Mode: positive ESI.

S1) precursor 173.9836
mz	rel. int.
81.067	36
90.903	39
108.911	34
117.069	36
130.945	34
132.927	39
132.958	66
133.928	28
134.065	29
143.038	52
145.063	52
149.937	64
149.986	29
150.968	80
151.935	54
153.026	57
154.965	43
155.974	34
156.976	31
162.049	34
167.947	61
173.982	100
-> Likely inorganic or metal-containing ion. A better scan would help confirm this. tR 127 s.

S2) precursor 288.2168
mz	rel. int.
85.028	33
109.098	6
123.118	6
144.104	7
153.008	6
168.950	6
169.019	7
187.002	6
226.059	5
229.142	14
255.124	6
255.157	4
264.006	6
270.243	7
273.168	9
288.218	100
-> Neutral losses: C3H9N to 229.142. Low-mass fragments fit 85.028 C4H5O2+. No confident formula. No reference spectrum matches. tR 152 s.

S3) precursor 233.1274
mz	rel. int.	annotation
118.065	5	C8H8N+
129.976	5
130.064	9	C9H8N+
132.076	7
132.957	4
133.082	8
136.011	4
137.057	4
143.071	9
144.080	21	C10H10N+ (loss of C3H7NO2)
146.060	4
156.083	4
159.089	13
170.043	6
174.085	5
185.952	6
204.013	5
216.049	3
216.101	100	C13H14NO2+ (loss of NH3)
216.951	4
217.101	8
233.130	19	C13H17N2O2+ (precursor)
-> [M+H]+ of C13H16N2O2; best candidate, uncertain: Tryptophan ethyl ester, CCOC(=O)C(N)Cc1c[nH]c2ccccc12. The call may need more than this one scan. tR 129 s.
Chance of each structure for C13H16N2O2 [M+H]+: 0.53 Tryptophan ethyl ester, CCOC(=O)C(N)Cc1c[nH]c2ccccc12; 0.47 not listed

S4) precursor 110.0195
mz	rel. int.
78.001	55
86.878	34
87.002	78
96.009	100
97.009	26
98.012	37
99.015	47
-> Likely magnesium adduct ion: MgC2H7O2Na+. A better scan would help confirm this. tR 154 s.

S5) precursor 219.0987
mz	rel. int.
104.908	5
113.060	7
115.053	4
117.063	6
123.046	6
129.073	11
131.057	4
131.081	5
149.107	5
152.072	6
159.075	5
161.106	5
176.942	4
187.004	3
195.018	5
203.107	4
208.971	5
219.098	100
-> The ion is C11H16NaO3+. Another ion of the same compound would help confirm this. tR 136 s.

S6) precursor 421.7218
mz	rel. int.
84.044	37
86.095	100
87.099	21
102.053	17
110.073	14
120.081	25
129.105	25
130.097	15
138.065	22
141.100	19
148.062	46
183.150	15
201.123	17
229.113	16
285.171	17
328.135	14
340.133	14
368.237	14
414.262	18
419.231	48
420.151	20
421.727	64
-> Low-mass fragments fit 138.065 C6H8N3O+, 84.044 C4H6NO+. Often a marker: 84.044 (glutamate or glutamine fragment); isomers are possible. No confident formula. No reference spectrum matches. tR 112 s.

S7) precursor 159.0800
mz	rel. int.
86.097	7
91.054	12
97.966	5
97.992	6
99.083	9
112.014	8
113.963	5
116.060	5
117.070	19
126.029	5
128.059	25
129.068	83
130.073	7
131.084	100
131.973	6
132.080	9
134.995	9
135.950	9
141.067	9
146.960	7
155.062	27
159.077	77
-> Neutral losses: CO to 131.084, C2H2O to 117.070. Low-mass fragments fit 91.054 C7H7+. No confident formula. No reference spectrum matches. tR 132 s.

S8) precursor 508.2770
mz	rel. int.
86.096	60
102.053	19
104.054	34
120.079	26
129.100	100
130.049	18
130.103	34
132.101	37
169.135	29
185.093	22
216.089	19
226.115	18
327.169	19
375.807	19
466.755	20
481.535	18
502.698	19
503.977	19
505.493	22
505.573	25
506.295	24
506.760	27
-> Low-mass fragments fit 130.049 C5H8NO3+, 120.079 C8H10N+, 86.096 C5H12N+. Often a marker: 120.079 (phenylalanine immonium), 86.096 (leucine or isoleucine immonium); isomers are possible. No confident formula. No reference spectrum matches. tR 123 s.

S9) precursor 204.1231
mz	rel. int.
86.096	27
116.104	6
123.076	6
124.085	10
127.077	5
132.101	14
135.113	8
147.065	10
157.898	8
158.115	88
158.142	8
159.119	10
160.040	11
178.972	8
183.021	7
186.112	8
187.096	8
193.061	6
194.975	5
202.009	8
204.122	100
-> The ion is C9H18NO4+. tR 127 s.

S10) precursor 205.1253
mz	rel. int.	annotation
85.063	10
120.067	9
145.101	4
176.984	7
182.981	9
187.113	44	C10H19OS+ (loss of H2O)
188.065	10
188.122	15
205.125	100	C10H21O2S+ (precursor)
-> Ion formula probably C10H21O2S+. tR 153 s.

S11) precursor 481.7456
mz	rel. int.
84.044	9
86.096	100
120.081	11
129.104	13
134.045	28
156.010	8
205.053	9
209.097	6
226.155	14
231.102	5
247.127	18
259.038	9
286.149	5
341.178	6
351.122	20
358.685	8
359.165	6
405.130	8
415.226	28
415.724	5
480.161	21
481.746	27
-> Low-mass fragments fit 120.081 C8H10N+, 86.096 C5H12N+, 84.044 C4H6NO+. Often a marker: 86.096 (leucine or isoleucine immonium); isomers are possible. No confident formula. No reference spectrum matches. tR 124 s.

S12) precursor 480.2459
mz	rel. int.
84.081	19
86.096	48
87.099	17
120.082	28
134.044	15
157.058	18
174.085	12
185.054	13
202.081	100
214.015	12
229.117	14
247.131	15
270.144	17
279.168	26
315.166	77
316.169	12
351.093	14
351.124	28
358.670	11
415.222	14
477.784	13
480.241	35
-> Low-mass fragments fit 86.096 C5H12N+, 84.081 C5H10N+. Often a marker: 86.096 (leucine or isoleucine immonium), 84.081 (lysine or pipecolate immonium); isomers are possible. No confident formula. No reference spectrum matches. tR 125 s.

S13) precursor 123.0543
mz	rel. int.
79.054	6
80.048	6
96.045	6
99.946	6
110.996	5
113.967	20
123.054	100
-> C6H7N2O+; most likely C6H6N2O as [M+H]+. No structure assigned. tR 143 s.

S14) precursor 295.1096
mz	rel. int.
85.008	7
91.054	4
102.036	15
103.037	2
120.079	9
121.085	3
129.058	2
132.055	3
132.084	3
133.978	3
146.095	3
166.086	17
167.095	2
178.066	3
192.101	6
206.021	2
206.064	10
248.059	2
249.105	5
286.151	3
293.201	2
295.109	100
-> Neutral losses: CH2O2 to 249.105. Low-mass fragments fit 146.095 C10H12N+, 91.054 C7H7+. Often a marker: 91.054 (benzyl or tropylium); isomers are possible. No confident formula. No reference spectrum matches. tR 140 s.

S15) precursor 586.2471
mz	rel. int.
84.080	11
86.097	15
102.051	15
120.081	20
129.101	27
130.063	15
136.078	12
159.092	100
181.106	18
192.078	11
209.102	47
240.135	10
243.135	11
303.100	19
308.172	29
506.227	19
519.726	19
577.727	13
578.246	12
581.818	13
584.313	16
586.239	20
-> Low-mass fragments fit 84.080 C5H10N+. No confident formula. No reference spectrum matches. tR 124 s.

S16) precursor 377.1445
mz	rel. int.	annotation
84.074	2
86.084	2
86.098	4
131.067	2
172.087	5
185.102	3	C7H13N4O2+
198.067	4
200.086	3	C4H14N3O6+
201.119	3
209.100	3
216.071	7
237.144	2
243.086	55
244.085	3	C16H10N3+
318.713	2
324.148	3
338.090	2
351.687	3
359.137	3
371.216	2
374.710	3
377.146	100	C17H21N4O6+ (precursor)
-> [M+H]+ of C17H20N4O6; best candidate, uncertain: Riboflavin, Cc1cc2nc3c(=O)[nH]c(=O)nc-3n(CC(O)C(O)C(O)CO)c2cc1C. A better scan would help confirm this. tR 119 s.
Chance of each structure for C17H20N4O6 [M+H]+: 0.52 Riboflavin, Cc1cc2nc3c(=O)[nH]c(=O)nc-3n(CC(O)C(O)C(O)CO)c2cc1C; 0.06 Cc1ccc2c(nc3c(=O)[nH]c(=O)nc-3n2CC(O)C(O)C(O)CO)c1C; 0.42 not listed

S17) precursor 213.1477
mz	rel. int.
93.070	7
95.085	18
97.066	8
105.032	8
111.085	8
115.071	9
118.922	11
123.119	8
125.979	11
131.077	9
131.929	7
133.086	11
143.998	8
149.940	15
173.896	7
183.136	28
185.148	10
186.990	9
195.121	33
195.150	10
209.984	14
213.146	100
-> Ion formula probably C12H21O3+. tR 145 s.

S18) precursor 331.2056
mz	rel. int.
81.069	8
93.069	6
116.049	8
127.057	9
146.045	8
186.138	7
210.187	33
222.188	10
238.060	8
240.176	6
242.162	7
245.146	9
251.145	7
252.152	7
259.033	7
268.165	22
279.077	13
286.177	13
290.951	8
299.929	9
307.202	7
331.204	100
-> Low-mass fragments fit 116.049 C8H6N+, 93.069 C7H9+, 81.069 C6H9+. No confident formula. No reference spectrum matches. tR 146 s.

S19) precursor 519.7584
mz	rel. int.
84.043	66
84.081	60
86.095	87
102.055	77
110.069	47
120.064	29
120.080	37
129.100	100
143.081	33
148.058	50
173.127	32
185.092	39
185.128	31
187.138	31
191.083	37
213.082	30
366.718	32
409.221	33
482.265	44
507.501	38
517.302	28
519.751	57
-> Low-mass fragments fit 120.080 C8H10N+, 120.064 C4H10NO3+, 102.055 C4H8NO2+, 86.095 C5H12N+, 84.081 C5H10N+, 84.043 C4H6NO+. Often a marker: 120.080 (phenylalanine immonium), 86.095 (leucine or isoleucine immonium), 84.081 (lysine or pipecolate immonium); isomers are possible. No confident formula. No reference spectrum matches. tR 114 s.

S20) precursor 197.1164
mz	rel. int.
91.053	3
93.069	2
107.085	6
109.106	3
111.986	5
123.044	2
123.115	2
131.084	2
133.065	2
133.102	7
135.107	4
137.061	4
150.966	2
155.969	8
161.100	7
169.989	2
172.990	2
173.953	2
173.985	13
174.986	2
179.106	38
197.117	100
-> Likely Loliolide, CC1(C)CC(O)CC2(C)OC(=O)C=C12 (C11H16O3, [M+H]+). tR 136 s.

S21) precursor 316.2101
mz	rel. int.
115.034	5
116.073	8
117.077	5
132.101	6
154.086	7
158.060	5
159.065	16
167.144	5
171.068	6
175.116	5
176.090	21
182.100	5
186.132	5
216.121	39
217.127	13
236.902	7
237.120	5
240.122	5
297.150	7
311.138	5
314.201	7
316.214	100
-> Ranked ion formulas (unconfirmed): C16H30NO5+ (score 0.76, explains 43%). If right, neutral C16H29NO5, [M+H]+. Assuming C16H30NO5+: main product ions: 216.121 C10H18NO4+, 182.100 C6H16NO5+, 176.090 C7H14NO4+, 159.065 C7H11O4+, 158.060 C10H8NO+, 154.086 C8H12NO2+, 132.101 C6H14NO2+. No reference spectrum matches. tR 112 s.

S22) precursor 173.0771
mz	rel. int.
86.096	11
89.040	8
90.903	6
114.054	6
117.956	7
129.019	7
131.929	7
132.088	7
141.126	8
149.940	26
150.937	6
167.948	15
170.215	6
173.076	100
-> Low-mass fragments fit 114.054 C5H8NO2+. No confident formula. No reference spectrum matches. tR 148 s.

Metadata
Source: Mus musculus
Acquired on: Bruker impact HD (Q-TOF)
Time: embryonic day 15.5
Data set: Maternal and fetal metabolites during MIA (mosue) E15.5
